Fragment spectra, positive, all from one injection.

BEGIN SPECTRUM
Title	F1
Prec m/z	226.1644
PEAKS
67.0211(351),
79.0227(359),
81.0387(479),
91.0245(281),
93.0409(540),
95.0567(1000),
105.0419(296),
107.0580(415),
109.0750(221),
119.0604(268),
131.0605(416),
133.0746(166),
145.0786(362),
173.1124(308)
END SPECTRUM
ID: No formula scored well. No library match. tR 6.2 min.

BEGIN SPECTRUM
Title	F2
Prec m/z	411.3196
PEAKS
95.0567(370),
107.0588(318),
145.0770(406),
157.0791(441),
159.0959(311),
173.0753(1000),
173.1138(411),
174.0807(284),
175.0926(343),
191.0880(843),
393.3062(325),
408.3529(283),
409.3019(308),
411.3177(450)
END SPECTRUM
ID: No formula scored well. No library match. tR 6.3 min.

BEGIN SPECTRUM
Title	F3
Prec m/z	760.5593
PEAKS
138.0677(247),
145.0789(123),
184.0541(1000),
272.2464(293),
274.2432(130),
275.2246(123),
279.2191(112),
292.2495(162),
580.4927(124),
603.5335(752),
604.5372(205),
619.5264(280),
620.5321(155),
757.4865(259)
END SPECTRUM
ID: No formula scored well. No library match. tR 6.4 min.

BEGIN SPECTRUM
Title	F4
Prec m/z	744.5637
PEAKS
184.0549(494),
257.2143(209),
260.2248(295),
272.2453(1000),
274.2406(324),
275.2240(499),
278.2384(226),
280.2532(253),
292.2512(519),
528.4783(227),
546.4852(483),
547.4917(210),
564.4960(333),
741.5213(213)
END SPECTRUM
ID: Tentative composition C41H78NO10+. tR 6.4 min.

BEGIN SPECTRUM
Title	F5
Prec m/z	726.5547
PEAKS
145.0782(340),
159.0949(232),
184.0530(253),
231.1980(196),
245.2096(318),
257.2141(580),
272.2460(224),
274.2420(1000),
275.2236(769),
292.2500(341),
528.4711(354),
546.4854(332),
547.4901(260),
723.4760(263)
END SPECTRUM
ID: No formula scored well. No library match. tR 6.4 min.

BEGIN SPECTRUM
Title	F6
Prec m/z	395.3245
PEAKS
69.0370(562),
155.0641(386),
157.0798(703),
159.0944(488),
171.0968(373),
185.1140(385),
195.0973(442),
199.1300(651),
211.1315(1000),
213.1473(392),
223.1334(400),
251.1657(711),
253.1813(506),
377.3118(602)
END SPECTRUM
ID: No formula scored well. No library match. tR 6.6 min.

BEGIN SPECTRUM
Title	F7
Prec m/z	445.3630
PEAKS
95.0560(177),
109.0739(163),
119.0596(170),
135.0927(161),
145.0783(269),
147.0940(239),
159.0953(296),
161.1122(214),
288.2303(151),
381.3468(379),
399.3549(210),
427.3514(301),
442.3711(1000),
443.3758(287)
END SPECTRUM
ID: Mass differences fit H2O to 427.3514, CH2O2 + H2O to 381.3468. No formula scored well. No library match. tR 6.6 min.

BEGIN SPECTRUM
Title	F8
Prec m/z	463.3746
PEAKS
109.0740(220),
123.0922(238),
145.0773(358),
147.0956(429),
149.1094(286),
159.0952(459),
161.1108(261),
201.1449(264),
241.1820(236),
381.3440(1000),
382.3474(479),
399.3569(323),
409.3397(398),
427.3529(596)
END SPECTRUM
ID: Mass differences fit 2 H2O to 427.3529, CH2O2 + H2O to 399.3569. No formula scored well. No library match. tR 6.6 min.

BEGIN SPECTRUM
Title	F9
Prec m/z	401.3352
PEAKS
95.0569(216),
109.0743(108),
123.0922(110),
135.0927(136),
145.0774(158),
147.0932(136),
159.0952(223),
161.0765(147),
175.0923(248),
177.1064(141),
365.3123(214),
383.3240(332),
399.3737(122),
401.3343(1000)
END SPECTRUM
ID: Mass differences fit H2O to 383.3240, 2 H2O to 365.3123. No formula scored well. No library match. tR 6.7 min.

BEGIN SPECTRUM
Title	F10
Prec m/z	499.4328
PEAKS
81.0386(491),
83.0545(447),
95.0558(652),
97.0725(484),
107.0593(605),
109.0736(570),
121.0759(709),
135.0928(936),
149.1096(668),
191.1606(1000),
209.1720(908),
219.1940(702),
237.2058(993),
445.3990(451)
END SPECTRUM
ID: Mass differences fit 3 H2O to 445.3990. Fragments with one fitting formula: 121.0759 C7H9N2+. No formula scored well. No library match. tR 6.7 min.

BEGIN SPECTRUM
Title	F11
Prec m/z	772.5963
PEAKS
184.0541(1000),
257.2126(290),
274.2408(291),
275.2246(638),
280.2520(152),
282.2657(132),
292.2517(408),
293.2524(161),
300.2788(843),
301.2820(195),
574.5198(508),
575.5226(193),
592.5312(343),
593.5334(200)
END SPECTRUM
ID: Mass differences fit C6H12O6 to 592.5312. No formula scored well. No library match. tR 6.7 min.

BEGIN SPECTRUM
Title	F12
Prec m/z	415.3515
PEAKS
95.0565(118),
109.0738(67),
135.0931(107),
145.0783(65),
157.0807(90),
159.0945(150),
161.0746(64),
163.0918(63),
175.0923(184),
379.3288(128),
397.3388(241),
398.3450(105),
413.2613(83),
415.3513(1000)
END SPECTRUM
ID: Mass differences fit 2 H2O to 379.3288. No formula scored well. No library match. tR 6.8 min.

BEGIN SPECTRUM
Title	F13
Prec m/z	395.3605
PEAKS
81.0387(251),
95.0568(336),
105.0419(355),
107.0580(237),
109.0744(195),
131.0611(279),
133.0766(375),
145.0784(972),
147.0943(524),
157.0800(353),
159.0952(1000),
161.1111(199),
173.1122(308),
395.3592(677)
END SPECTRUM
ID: No formula scored well. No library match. tR 6.8 min.

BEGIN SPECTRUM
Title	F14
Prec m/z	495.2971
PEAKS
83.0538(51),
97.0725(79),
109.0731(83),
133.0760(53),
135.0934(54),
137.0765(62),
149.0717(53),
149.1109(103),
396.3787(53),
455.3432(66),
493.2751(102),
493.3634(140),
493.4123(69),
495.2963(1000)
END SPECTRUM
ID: No formula scored well. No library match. tR 6.8 min.

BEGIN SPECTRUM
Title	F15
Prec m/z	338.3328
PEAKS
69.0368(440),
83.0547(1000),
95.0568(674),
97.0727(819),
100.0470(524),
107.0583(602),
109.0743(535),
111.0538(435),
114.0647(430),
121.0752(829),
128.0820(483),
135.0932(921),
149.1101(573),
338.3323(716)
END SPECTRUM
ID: Fragments with one fitting formula: 128.0820 C5H10N3O+. No formula scored well. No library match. tR 6.8 min.

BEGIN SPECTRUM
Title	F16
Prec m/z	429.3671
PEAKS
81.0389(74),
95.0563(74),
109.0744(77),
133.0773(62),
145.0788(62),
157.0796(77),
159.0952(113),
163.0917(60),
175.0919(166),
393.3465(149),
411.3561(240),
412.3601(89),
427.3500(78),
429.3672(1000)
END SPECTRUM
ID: Mass differences fit H2O to 411.3561. No formula scored well. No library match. tR 6.9 min.

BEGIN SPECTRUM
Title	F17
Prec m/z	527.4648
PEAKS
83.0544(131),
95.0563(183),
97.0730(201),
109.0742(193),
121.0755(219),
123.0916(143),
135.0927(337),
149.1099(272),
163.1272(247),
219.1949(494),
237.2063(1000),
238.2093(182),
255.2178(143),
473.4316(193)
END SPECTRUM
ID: Mass differences fit 3 H2O to 473.4316. Fragments with one fitting formula: 123.0916 C7H11N2+, 121.0755 C7H9N2+. No formula scored well. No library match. tR 7.0 min.

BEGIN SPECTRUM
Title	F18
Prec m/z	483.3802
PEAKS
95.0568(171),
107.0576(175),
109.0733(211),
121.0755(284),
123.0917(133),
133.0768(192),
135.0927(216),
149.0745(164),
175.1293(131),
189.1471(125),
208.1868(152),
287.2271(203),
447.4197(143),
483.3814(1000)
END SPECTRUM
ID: Fragments with one fitting formula: 123.0917 C7H11N2+. No formula scored well. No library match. tR 7.1 min.

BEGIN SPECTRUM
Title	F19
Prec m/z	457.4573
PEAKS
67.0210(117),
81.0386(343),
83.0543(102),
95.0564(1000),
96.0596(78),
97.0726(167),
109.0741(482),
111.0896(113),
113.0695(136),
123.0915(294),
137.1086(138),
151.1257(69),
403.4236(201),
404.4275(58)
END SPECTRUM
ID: Mass differences fit 3 H2O to 403.4236. Fragments with one fitting formula: 123.0915 C7H11N2+. No formula scored well. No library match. tR 7.3 min.

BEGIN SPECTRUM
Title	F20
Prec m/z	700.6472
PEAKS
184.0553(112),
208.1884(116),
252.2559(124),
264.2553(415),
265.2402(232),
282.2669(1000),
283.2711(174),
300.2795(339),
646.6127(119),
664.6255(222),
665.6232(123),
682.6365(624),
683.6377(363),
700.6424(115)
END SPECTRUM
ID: Tentative composition C42H86NO6+. This scan alone may not settle the call. Some main peaks are unassigned, so the spectrum may be mixed. tR 7.4 min.

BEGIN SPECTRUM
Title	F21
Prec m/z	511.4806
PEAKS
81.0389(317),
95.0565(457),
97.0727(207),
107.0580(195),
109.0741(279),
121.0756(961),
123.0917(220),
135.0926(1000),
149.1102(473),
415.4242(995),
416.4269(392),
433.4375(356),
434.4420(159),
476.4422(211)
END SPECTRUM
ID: Mass differences fit H2O + NH3 to 476.4422. Fragments with one fitting formula: 123.0917 C7H11N2+, 121.0756 C7H9N2+. No formula scored well. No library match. tR 7.4 min.

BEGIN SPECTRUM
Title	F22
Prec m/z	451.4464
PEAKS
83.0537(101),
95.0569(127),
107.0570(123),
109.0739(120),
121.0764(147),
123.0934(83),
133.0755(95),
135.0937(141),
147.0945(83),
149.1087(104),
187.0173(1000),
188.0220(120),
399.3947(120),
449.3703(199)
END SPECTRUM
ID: Fragments with one fitting formula: 121.0764 C7H9N2+. No formula scored well. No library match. tR 7.5 min.

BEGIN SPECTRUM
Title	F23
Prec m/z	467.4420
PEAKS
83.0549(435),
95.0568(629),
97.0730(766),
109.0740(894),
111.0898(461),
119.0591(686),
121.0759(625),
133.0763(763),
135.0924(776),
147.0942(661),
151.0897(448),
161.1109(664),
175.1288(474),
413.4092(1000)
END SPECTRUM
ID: Mass differences fit 3 H2O to 413.4092. Fragments with one fitting formula: 121.0759 C7H9N2+. No formula scored well. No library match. tR 7.6 min.

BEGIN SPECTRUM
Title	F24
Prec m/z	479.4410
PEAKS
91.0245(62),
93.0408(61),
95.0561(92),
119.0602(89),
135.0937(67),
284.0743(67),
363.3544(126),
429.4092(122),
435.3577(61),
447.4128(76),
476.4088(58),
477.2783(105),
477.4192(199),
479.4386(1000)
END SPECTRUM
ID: Mass differences fit CH4O to 447.4128. Fragments with one fitting formula: 119.0602 C7H7N2+. No formula scored well. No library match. tR 7.7 min.

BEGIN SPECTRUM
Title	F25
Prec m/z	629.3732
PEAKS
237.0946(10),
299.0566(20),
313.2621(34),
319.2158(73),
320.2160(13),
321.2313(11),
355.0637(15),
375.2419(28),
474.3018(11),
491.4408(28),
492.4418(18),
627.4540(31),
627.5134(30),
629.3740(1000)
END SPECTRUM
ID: Tentative composition C38H55NaO4P+. This ion alone may not settle the call. tR 7.8 min.

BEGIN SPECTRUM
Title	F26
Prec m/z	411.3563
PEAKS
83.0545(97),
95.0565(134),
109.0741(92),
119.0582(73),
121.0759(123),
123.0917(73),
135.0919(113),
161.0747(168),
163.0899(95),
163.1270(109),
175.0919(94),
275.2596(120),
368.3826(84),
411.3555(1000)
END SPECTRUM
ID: Fragments with one fitting formula: 135.0919 C8H11N2+, 123.0917 C7H11N2+, 121.0759 C7H9N2+. No formula scored well. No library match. tR 7.8 min.

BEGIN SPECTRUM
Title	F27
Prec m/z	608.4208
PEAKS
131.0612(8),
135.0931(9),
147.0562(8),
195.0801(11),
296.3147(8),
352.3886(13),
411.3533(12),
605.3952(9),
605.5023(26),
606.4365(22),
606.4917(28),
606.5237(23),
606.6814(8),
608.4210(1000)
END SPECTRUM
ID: Tentative composition C36H60NNaO3P+. This ion alone may not settle the call. tR 7.9 min.

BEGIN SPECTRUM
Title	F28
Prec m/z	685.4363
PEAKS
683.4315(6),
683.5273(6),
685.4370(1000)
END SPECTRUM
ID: The ion is C42H63NaO4P+. This ion alone may not settle the call. tR 8.3 min.

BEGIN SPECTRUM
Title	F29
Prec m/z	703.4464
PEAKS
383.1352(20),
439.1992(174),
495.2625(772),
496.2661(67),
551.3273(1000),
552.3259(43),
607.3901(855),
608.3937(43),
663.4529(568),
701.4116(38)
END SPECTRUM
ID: Tentative composition C42H65NaO5P+. tR 8.5 min.
Peaks:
- 495.2625 C28H41NaO4P+

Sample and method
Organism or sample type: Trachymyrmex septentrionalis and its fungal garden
MS platform: impact HD
Study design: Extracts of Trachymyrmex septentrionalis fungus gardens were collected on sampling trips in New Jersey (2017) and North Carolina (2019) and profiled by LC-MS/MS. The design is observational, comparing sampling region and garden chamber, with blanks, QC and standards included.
Chamber: bottom
Extract: dichloromethane:methanol 2:1
Latitude and longitude as deposited: 39.75 N, 74.58 W
Material: fungus garden
Study: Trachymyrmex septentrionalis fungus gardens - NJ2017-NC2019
